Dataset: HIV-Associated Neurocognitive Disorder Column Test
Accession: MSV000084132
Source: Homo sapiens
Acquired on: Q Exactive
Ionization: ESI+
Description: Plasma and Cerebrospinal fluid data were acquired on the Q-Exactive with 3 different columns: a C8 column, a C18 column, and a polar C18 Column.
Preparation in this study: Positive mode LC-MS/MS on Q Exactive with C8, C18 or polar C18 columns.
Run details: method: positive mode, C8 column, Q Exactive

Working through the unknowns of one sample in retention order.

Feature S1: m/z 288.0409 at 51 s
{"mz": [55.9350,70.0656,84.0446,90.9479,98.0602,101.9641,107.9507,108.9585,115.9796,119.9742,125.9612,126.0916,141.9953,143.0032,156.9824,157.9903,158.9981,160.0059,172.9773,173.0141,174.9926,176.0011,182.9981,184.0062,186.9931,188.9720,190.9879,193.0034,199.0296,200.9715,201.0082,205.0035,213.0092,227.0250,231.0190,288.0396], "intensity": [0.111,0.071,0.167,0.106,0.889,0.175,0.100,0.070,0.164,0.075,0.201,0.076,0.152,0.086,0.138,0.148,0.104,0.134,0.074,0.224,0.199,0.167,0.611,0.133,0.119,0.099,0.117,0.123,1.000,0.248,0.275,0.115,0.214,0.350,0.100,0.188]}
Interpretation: Precursor loses C2H5NO2 to 213.0092, C5H7NO3 to 158.9981. Fragments with one fitting formula: 84.0446 C4H6NO+, 70.0656 C4H8N+.

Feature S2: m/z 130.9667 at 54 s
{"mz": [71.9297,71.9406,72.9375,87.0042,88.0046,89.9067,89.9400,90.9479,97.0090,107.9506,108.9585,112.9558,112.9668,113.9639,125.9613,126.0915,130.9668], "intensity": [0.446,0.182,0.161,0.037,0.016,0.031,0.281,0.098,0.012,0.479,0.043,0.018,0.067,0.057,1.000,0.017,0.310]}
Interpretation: Likely inorganic or metal-containing ion.

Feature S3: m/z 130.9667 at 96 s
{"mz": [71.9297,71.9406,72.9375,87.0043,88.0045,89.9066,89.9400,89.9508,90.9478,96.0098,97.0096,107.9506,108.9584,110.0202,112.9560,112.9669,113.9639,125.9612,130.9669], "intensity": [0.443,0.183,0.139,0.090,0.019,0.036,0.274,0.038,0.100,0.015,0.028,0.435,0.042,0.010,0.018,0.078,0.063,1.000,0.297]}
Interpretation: Likely inorganic or metal-containing ion.

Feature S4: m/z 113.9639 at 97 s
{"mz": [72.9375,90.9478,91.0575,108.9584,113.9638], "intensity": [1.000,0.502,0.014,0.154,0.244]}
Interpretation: Reads as iron adduct ion (FeC2H4NO+).

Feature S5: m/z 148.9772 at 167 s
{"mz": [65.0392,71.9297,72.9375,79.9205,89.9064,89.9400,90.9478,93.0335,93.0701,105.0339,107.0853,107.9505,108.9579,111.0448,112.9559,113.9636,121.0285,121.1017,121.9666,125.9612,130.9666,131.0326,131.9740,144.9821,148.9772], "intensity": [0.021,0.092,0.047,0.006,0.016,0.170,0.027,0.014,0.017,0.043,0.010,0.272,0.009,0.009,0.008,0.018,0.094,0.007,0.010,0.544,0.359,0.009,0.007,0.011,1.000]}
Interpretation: Likely inorganic or metal-containing ion.

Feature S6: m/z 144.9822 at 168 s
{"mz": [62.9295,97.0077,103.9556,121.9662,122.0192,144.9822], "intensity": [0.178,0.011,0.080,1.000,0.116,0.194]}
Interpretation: Likely inorganic or metal-containing ion.

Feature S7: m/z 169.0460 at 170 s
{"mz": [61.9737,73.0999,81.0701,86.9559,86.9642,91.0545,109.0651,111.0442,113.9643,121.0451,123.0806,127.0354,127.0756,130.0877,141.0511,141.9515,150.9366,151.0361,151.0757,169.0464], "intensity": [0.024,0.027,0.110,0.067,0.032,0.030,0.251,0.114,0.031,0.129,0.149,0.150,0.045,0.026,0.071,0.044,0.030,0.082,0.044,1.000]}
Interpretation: Composition C9H7F2O+; not identified further. May be an in-source fragment.

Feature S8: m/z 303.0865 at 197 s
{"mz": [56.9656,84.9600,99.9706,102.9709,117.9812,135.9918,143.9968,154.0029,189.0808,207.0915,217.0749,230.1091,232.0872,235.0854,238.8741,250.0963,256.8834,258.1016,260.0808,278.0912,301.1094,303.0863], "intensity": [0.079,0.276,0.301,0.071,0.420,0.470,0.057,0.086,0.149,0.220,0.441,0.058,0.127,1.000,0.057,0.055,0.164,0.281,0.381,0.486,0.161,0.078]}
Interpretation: Reads as calcium adduct ion (CaC10H19N2O6+).

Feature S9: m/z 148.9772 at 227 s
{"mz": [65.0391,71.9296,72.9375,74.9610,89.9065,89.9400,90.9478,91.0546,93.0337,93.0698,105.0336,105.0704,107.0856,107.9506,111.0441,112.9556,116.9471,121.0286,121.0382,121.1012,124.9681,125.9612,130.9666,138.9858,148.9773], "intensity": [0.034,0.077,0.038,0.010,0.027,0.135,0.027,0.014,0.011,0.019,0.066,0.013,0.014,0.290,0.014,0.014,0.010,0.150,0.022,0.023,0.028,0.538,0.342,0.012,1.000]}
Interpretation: Reads as iron adduct ion (FeC2H7NO3+).

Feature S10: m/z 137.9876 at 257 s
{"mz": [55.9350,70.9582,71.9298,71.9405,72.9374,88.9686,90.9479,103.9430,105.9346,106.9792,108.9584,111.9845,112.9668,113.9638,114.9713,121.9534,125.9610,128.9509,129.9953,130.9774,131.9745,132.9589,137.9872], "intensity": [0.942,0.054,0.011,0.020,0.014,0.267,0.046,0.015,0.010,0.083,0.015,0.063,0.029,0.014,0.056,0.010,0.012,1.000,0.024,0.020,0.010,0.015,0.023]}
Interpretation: Likely inorganic or metal-containing ion.

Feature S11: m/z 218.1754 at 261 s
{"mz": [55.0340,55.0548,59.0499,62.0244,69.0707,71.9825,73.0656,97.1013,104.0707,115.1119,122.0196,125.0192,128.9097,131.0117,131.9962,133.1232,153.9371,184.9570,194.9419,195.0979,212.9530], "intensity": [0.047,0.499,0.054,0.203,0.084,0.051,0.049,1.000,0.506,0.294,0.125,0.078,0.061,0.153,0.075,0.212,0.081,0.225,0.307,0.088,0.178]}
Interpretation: [M+H]+ of C11H23NO3; a weak lead is [2-(hydroxymethyl)-2-methylpentyl] N-propan-2-ylcarbamate, CCCC(C)(CO)COC(=O)NC(C)C or something close to it.
Candidates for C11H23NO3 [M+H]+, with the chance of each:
- [2-(hydroxymethyl)-2-methylpentyl] N-propan-2-ylcarbamate, CCCC(C)(CO)COC(=O)NC(C)C, p=37%
- other, p=63%
Fragment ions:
- 133.1232 C7H17O2+ (loss of C4H7NO)
- 115.1119 C7H15O+
- 104.0707 C4H10NO2+
- 97.1013 C7H13+
- 73.0656 C4H9O+
- 69.0707 C5H9+
- 62.0244 CH4NO2+
- 59.0499 C3H7O+
- 55.0548 C4H7+

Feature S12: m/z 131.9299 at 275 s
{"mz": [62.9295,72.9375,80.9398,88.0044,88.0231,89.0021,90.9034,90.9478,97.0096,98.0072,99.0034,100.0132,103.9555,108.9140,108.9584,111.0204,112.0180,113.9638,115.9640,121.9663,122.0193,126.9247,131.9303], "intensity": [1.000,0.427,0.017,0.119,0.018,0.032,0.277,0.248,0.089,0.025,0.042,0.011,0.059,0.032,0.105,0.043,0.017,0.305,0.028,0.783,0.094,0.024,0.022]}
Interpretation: Likely inorganic or metal-containing ion.

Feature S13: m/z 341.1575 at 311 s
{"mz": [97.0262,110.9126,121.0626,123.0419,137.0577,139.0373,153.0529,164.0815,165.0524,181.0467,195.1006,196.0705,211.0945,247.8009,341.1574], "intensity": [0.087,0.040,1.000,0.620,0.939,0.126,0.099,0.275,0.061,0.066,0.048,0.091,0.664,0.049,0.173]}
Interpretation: Best ion formula, uncertain: C15H26NaO7+.
Fragment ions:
- 341.1574 precursor
- 211.0945 C9H16NaO4+
- 181.0467 C7H10NaO4+
- 165.0524 C7H10NaO3+
- 153.0529 C6H10NaO3+
- 139.0373 C5H8NaO3+
- 137.0577 C6H10NaO2+
- 123.0419 C5H8NaO2+
- 121.0626 C6H10NaO+
- 97.0262 C3H6NaO2+

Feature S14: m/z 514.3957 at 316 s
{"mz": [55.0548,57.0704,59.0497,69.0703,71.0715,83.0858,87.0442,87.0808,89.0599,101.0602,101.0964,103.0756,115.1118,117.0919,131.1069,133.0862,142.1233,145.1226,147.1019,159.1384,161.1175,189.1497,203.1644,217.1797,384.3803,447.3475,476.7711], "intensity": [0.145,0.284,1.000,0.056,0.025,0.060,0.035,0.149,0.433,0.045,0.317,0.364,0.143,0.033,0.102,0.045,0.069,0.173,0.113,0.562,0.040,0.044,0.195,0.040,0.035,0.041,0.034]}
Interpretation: Best ion formula, uncertain: C25H56NO9+.
Fragment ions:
- 203.1644 C11H23O3+
- 189.1497 C10H21O3+
- 161.1175 C8H17O3+
- 159.1384 C9H19O2+
- 147.1019 C7H15O3+
- 145.1226 C8H17O2+
- 133.0862 C6H13O3+
- 131.1069 C7H15O2+
- 115.1118 C7H15O+
- 103.0756 C5H11O2+
- 101.0964 C6H13O+
- 101.0602 C5H9O2+
- 89.0599 C4H9O2+
- 87.0808 C5H11O+
- 83.0858 C6H11+
- 69.0703 C5H9+
- 59.0497 C3H7O+
- 57.0704 C4H9+
- 55.0548 C4H7+

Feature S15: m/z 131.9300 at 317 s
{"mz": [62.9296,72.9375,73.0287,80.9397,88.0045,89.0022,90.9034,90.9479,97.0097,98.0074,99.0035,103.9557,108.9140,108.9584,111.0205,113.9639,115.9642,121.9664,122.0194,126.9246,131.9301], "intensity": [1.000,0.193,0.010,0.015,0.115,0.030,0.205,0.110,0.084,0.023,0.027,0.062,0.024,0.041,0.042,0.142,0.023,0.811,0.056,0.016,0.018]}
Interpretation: Likely inorganic or metal-containing ion.
